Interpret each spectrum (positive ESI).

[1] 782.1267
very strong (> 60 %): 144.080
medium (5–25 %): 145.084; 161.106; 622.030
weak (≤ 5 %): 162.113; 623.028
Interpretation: Low-mass fragments fit 161.106 C10H13N2+, 144.080 C10H10N+. No confident formula. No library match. Observed at 2.3 min.

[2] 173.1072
very strong (> 60 %): 144.080 [C10H10N+ loss of CH3N]
medium (5–25 %): 90.903; 117.070 [C9H9+ loss of C2H4N2]; 143.074; 145.085
weak (≤ 5 %): 97.008; 122.019; 155.060
Interpretation: Best ion formula, uncertain: C11H13N2+. This spectrum alone may not be enough to confirm it. Estimated probability 0.76. Observed at 3.0 min.

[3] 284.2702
very strong (> 60 %): 210.186; 267.244 [C16H31N2O+ loss of NH3]; 284.271 [C16H34N3O+ precursor]
strong (25–60 %): 112.111 [C7H14N+ loss of C9H20N2O]
medium (5–25 %): 84.081 [C5H10N+]; 97.063; 121.100 [C9H13+ loss of C7H21N3O]; 129.138 [C7H17N2+ loss of C9H17NO]; 139.113; 168.139 [C10H18NO+ loss of C6H16N2]; 196.169 [C12H22NO+ loss of C4H12N2]; 211.190; 227.214; 268.247
weak (≤ 5 %): 93.072; 95.084; 140.106; 239.209
Interpretation: Likely formula C16H33N3O ([M+H]+, ion C16H34N3O+). Class: Carboximidic acids and derivatives. Estimated probability 0.96. Observed at 5.1 min.

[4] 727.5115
very strong (> 60 %): 364.260
strong (25–60 %): 156.076 [C6H10N3O2+]
medium (5–25 %): 110.071 [C5H8N3+]; 318.254 [C19H32N3O+]; 365.263
weak (≤ 5 %): 157.079; 346.250; 366.265
Interpretation: Likely formula C20H33N3O3 ([2M+H]+, ion C40H67N6O6+). Another ion of the same compound would help confirm this. Estimated probability 0.73. Observed at 5.6 min.

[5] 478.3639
very strong (> 60 %): 235.144 [C13H19N2O2+]; 460.354 [C27H46N3O3+ loss of H2O]
strong (25–60 %): 252.171; 461.356; 478.364 [C27H48N3O4+ precursor]
medium (5–25 %): 95.060 [C5H7N2+]; 112.086 [C5H10N3+]; 123.055 [C6H7N2O+]; 217.134 [C13H17N2O+]; 236.148; 253.166; 270.181 [C13H24N3O3+]; 320.269 [C19H34N3O+ loss of C8H14O3]
weak (≤ 5 %): 107.060 [C6H7N2+]; 205.135; 223.145; 321.271; 462.359
Interpretation: Best ion formula, uncertain: C27H48N3O4+. Another ion of the same compound would help confirm this. Estimated probability 0.50. Observed at 5.7 min.

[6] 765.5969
very strong (> 60 %): 297.289 [C18H37N2O+]; 383.304 [C25H39N2O+]
strong (25–60 %): 384.306
medium (5–25 %): 280.263 [C18H34NO+]; 298.291; 319.272; 341.274; 366.276; 427.258
weak (≤ 5 %): 281.261; 320.270 [C19H34N3O+]; 405.286 [C22H37N4O3+]
Interpretation: Likely formula C20H38N4O3 ([2M+H]+, ion C40H77N8O6+). Another ion of the same compound would help confirm this. Estimated probability 0.85. Observed at 5.8 min.

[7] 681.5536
very strong (> 60 %): 341.281 [C19H37N2O3+]
medium (5–25 %): 115.086 [C5H11N2O+]; 116.070 [C5H10NO2+]; 133.097 [C5H13N2O2+]; 278.249; 320.271; 342.253 [C21H32N3O+]; 342.284
weak (≤ 5 %): 279.252; 324.253; 343.256; 343.288; 363.263 [C21H35N2O3+]
Interpretation: Likely formula C19H36N2O3 ([2M+H]+, ion C38H73N4O6+). Class: Carboxylic acids and derivatives. Another ion of the same compound would help confirm this. Estimated probability 0.84. Observed at 5.8 min.

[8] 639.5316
very strong (> 60 %): 320.270
medium (5–25 %): 95.061 [C5H7N2+]; 112.086 [C5H10N3+]; 321.272; 342.251
weak (≤ 5 %): 302.266; 322.278
Interpretation: Likely formula C19H33N3O ([2M+H]+, ion C38H67N6O2+). Another ion of the same compound would help confirm this. Estimated probability 0.77. Observed at 5.8 min.

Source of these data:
MS platform: maXis
Sample metadata: material: synthetic N-acyl amide mixture from C14:1 fatty acid; method: LC-MS/MS positive mode, maXis Q-ToF; run type: standard
Data set: Synthetic mixtures of acyl amides
Keywords: acyl amides, lipid
